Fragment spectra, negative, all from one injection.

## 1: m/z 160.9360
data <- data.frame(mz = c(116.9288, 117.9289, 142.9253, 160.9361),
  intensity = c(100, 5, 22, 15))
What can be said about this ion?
Reads as inorganic or metal-containing ion. Confidence 0.80. Retention time: 166 s. Collision energy 40.

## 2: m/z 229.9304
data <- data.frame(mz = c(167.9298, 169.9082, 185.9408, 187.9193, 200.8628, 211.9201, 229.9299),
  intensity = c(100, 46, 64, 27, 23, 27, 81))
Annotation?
Reads as inorganic or metal-containing ion. Confidence 0.80. Retention time: 167 s. Collision energy 40.

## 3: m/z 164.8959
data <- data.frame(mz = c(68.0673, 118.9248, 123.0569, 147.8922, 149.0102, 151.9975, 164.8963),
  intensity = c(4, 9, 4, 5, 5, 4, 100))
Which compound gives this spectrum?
Reads as inorganic or metal-containing ion. This scan alone may not settle the call. Confidence 0.78. Retention time: 167 s. Collision energy 40.

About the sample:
Acquired on: Thermo Q Exactive HF hybrid Orbitrap
Run type: pooled QC
Sample: chromatography: Reversed phase; Thermo Hypersil GOLD aQ (100 x 2.1mm,1.9um); material: Brain cortex
Dataset: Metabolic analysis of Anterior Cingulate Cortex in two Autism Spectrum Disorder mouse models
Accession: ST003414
